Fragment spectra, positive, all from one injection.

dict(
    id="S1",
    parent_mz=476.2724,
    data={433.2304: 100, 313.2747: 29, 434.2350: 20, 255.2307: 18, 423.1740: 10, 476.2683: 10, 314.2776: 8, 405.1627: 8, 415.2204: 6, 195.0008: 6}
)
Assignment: Main product ions: 433.2304 C19H39NaO7P+, 313.2747 C19H37O3+, 255.2307 C16H31O2+. Likely the lipid LPE 16:0 (C21H44NO7P, [M+Na]+). Estimated probability 0.90. Observed at 383 s.

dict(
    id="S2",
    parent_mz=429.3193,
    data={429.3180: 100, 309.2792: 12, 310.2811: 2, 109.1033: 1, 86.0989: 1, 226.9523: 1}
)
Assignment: Ion formula probably C24H45O6+. Estimated probability 0.76. Observed at 431 s.

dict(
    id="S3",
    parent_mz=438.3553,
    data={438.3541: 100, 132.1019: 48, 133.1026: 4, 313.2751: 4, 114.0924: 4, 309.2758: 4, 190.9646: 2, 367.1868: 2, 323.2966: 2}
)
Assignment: Assigned ions: 323.2966 C21H39O2+, 313.2751 C19H37O3+, 309.2758 C18H38NaO2+, 132.1019 C6H14NO2+, 114.0924 C6H12NO+. [M+Na]+ of C24H49NO4; a weak lead is CCCCCCCCCCCCCCCCCC(=O)OCCN(CCO)CCO or something close to it. Estimated probability 0.69. Observed at 439 s.
Candidates for C24H49NO4 [M+Na]+, with the chance of each: CCCCCCCCCCCCCCCCCC(=O)OCCN(CCO)CCO (69%) | none of these (31%)

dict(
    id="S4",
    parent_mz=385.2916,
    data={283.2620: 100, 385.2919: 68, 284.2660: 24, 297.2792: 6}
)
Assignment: Ranked ion formulas (unconfirmed): C22H41O5+ 0.10. Observed at 432 s.

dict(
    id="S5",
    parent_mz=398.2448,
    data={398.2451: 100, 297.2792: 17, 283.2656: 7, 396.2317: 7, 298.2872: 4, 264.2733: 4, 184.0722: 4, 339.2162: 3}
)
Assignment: Ion formula C26H33NNaO+; adduct and structure open. This ion alone may not settle the call. Observed at 448 s.

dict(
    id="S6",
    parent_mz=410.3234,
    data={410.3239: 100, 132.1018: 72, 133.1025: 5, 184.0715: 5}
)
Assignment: Ion formula probably C22H45NNaO4+. Estimated probability 0.69. Observed at 401 s.
Candidates for C22H45NO4 [M+Na]+, with the chance of each: 2-[bis(2-hydroxyethyl)amino]ethyl hexadecanoate, CCCCCCCCCCCCCCCC(=O)OCCN(CCO)CCO (46%) | none of these (54%)

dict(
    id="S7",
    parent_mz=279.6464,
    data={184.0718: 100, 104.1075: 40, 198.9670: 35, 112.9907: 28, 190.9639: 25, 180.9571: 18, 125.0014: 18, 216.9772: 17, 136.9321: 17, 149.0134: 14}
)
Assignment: No annotation. Observed at 374 s.

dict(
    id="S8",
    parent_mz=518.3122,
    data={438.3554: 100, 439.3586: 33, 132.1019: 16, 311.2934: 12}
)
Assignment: C24H49NNaO7S+; most likely C24H49NO7S as [M+Na]+. No structure assigned. Estimated probability 0.89. Observed at 451 s.
Candidates for C24H49NO7S [M+Na]+, with the chance of each: CCCCCCCCCCCCCCCCCC(=O)OCCN(CCO)CCOS(=O)(=O)O (in silico) (21%) | none of these (79%)

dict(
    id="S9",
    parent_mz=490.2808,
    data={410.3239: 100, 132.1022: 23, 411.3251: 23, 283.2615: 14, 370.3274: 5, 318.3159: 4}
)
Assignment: Assigned ions: 410.3239 C22H45NNaO4+, 283.2615 C18H35O2+, 132.1022 C6H14NO2+. C22H45NNaO7S+; most likely C22H45NO7S as [M+Na]+. No structure assigned. Estimated probability 0.83. Observed at 414 s.
Candidates for C22H45NO7S [M+Na]+, with the chance of each: CCCCCCCCCCCCCCCC(=O)OCCN(CCO)CCOS(=O)(=O)O (in silico) (20%) | none of these (80%)

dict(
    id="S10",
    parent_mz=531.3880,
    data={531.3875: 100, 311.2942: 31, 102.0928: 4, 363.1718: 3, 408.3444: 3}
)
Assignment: Ion formula probably C27H56NaO8+. This ion alone may not settle the call. Estimated probability 0.65. Observed at 463 s.

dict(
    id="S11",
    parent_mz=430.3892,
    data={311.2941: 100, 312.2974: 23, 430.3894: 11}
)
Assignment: [M]+ of C25H52NO4; a weak lead is bis(2-hydroxyethyl)-methyl-(2-octadecanoyloxyethyl)azanium, CCCCCCCCCCCCCCCCCC(=O)OCC[N+](C)(CCO)CCO or something close to it. Estimated probability 0.62. Observed at 443 s.
Candidates, with the chance of each: bis(2-hydroxyethyl)-methyl-(2-octadecanoyloxyethyl)azanium, CCCCCCCCCCCCCCCCCC(=O)OCC[N+](C)(CCO)CCO as [M]+ (62%) | 2-(2-prop-2-enoxyethoxy)ethyl octadecanoate, C=CCOCCOCCOC(=O)CCCCCCCCCCCCCCCCC as [M+NH4]+ (4%) | 2-[2-[2-(methylamino)ethoxy]ethoxy]ethyl octadecanoate, CCCCCCCCCCCCCCCCCC(=O)OCCOCCOCCNC as [M+H]+ (3%) | none of these (31%)

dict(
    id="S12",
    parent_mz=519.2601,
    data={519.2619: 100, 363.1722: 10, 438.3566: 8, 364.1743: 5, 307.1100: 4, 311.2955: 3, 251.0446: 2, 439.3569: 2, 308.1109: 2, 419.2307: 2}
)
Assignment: Tentatively Cc1c(C)c(S(=O)(=O)NC(N)=NCCCC(N)C(=O)OC(C)(C)C)c(C)c2c1OC(C)(C)CC2 (C24H40N4O5S, [M+Na]+). This ion alone may not settle the call. Estimated probability 0.51. Observed at 464 s.

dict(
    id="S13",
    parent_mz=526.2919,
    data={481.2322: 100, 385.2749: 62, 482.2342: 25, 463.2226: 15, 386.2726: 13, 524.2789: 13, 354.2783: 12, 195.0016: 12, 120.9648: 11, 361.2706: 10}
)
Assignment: Ion formula C27H45NO7P+; adduct and structure open. Likely class: Glycerophospholipids. A better scan would help confirm this. Estimated probability 0.96. Observed at 371 s.

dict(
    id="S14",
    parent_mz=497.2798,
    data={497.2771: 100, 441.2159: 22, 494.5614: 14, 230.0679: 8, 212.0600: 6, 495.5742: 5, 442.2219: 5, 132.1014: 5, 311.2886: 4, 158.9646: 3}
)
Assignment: Tentatively Cc1c(C)c(S(=O)(=O)NC(N)=NCCCC(N)C(=O)OC(C)(C)C)c(C)c2c1OC(C)(C)CC2 (C24H40N4O5S, [M+H]+). A better scan would help confirm this. Estimated probability 0.53. Observed at 464 s.
Candidates for C24H40N4O5S [M+H]+, with the chance of each: Cc1c(C)c(S(=O)(=O)NC(N)=NCCCC(N)C(=O)OC(C)(C)C)c(C)c2c1OC(C)(C)CC2 (53%) | none of these (47%)

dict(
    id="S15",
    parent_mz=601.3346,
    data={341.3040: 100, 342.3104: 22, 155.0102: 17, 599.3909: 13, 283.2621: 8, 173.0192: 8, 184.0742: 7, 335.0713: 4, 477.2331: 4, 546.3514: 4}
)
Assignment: Likely the lipid LPI 18:0 (C27H53O12P, [M+H]+). Estimated probability 0.76. Observed at 414 s.

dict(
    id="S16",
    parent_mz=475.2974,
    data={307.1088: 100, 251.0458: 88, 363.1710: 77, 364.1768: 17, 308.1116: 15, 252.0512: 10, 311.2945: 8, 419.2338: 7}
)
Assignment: C28H44O4P+; most likely C28H43O4P as [M+H]+. No structure assigned. Likely class: Organic phosphoric acids and derivatives. Estimated probability 0.90. Observed at 466 s.
Candidates for C28H43O4P [M+H]+, with the chance of each: bis(2,4-ditert-butylphenyl) hydrogen phosphate, CC(C)(C)c1ccc(OP(=O)(O)Oc2ccc(C(C)(C)C)cc2C(C)(C)C)c(C(C)(C)C)c1 (30%) | bis(2,6-ditert-butylphenyl) hydrogen phosphate, CC(C)(C)c1cccc(C(C)(C)C)c1OP(=O)(O)Oc1c(C(C)(C)C)cccc1C(C)(C)C (7%) | CC(C)(C)CC(C)(C)c1ccc(OP(=O)(O)Oc2ccc(C(C)(C)CC(C)(C)C)cc2)cc1 (4%) | bis(3,5-ditert-butylphenyl) hydrogen phosphate, CC(C)(C)c1cc(OP(=O)(O)Oc2cc(C(C)(C)C)cc(C(C)(C)C)c2)cc(C(C)(C)C)c1 (3%) | none of these (56%)

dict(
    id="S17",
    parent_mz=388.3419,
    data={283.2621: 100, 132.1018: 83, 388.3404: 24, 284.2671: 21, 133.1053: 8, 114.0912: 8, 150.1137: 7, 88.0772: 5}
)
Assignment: Assigned ions: 283.2621 C18H35O2+, 132.1018 C6H14NO2+. Likely 2-[bis(2-hydroxyethyl)amino]ethyl hexadecanoate, CCCCCCCCCCCCCCCC(=O)OCCN(CCO)CCO or a close isomer (C22H45NO4, [M+H]+). Likely class: Fatty Acyls. Estimated probability 0.71. Observed at 400 s.
Candidates for C22H45NO4 [M+H]+, with the chance of each: 2-[bis(2-hydroxyethyl)amino]ethyl hexadecanoate, CCCCCCCCCCCCCCCC(=O)OCCN(CCO)CCO (71%) | none of these (29%)

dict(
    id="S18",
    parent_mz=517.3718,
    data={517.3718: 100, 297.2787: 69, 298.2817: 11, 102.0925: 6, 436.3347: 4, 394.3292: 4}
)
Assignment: Ion formula probably C26H54NaO8+. This ion alone may not settle the call. Estimated probability 0.70. Observed at 430 s.

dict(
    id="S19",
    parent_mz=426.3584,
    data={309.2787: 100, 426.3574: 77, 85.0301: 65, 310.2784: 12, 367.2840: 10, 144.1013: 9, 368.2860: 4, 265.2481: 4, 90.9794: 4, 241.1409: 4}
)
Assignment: Ion formula C25H48NO4+; adduct and structure open. Likely class: Fatty Acyls. A better scan would help confirm this. Estimated probability 0.96. Observed at 418 s.

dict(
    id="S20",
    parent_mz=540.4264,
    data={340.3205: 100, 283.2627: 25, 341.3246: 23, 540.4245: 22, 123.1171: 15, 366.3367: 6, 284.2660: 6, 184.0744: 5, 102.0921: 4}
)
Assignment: Fragments: 340.3205 C21H42NO2+, 283.2627 C18H35O2+, 123.1171 C9H15+. C31H58NO6+; most likely C31H57NO6 as [M+H]+. No structure assigned. Likely class: Fatty Acyls. Estimated probability 0.81. Observed at 438 s.
Candidates for C31H57NO6 [M+H]+, with the chance of each: CCCCCCCCCCCCCCCC(=O)OCCN1C(C)(C)CC(OC(=O)CCC(=O)O)CC1(C)C (in silico) (23%) | none of these (77%)

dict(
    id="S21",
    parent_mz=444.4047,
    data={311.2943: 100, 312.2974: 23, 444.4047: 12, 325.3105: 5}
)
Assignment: Main product ions: 325.3105 C21H41O2+, 311.2943 C20H39O2+. Ion formula probably C26H54NO4+. Estimated probability 0.68. Observed at 470 s.
Candidates for C26H54NO4 [M]+, with the chance of each: CCCCCCCCCCCCCCCCCC(=O)OCC[N+](C)(C)CCOCCO (in silico) (11%) | none of these (89%)

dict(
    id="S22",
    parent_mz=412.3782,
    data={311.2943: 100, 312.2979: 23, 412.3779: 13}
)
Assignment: Ion formula probably C25H50NO3+. Estimated probability 0.74. Observed at 467 s.
Candidates for C25H50NO3 [M]+, with the chance of each: 2-(4-methylmorpholin-4-ium-4-yl)ethyl octadecanoate, CCCCCCCCCCCCCCCCCC(=O)OCC[N+]1(C)CCOCC1 (24%) | none of these (76%)

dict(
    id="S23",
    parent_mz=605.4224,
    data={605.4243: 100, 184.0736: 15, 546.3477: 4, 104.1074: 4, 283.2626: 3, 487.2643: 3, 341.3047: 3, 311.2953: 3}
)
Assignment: Precursor loses C3H9N to 546.3477. Low-mass fragments fit 104.1074 C5H14NO+. Possible markers: 104.1074 (choline). Observed at 429 s.

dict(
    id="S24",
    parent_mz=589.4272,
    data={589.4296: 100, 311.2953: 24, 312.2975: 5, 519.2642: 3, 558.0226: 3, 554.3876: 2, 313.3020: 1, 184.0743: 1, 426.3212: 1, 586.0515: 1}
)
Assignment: Ion formula probably C32H61O9+. A better scan would help confirm this. Estimated probability 0.67. Observed at 473 s.
Candidates for C32H62O10 [M+H-H2O]+, with the chance of each: polysorbate 60, CCCCCCCCCCCCCCCCCC(=O)OCCOCC(OCCO)C1OCC(OCCO)C1OCCO (21%) | none of these (79%)

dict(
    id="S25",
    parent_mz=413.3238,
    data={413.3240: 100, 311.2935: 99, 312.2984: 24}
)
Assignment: Ranked ion formulas (unconfirmed): C24H45O5+ 0.08. Observed at 477 s.

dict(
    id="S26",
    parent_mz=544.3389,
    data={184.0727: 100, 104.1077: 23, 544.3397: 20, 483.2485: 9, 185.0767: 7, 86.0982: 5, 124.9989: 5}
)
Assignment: Fragments: 184.0727 C5H15NO4P+, 124.9989 C2H6O4P+, 104.1077 C5H14NO+. Likely the lipid LPC 20:4 (C28H50NO7P, [M+H]+). Estimated probability 0.88. Observed at 374 s.

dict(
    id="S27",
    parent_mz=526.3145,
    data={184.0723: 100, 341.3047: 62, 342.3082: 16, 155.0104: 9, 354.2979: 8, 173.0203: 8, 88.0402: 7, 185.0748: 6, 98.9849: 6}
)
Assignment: Peaks explained: 341.3047 C21H41O3+, 184.0723 C5H15NO4P+, 155.0104 C3H8O5P+. A weak lead: LPS 18:0, C24H48NO9P, [M+H]+. Estimated probability 0.58. Observed at 417 s.

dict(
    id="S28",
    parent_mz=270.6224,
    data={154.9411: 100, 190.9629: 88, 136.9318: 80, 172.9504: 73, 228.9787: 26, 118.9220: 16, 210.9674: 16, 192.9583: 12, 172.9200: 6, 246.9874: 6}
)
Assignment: Likely inorganic or metal-containing ion. Estimated probability 0.80. Observed at 372 s.

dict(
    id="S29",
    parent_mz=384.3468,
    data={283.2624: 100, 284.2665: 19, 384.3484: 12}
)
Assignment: Ion formula probably C23H46NO3+. Estimated probability 0.85. Observed at 425 s.

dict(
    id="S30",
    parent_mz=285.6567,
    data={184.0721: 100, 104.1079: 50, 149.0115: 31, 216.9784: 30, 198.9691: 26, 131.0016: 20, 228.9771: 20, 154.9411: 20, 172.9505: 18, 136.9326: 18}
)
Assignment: Likely inorganic or metal-containing ion. A better scan would help confirm this. Estimated probability 0.73. Observed at 385 s.

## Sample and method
Source: Mus musculus
Instrument: impact
Preparation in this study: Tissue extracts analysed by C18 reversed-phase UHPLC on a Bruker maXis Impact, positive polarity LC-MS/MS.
Material: vagina
Treatment: GBS colonization
Method: C18 RP-UHPLC positive maXis Impact
Keywords: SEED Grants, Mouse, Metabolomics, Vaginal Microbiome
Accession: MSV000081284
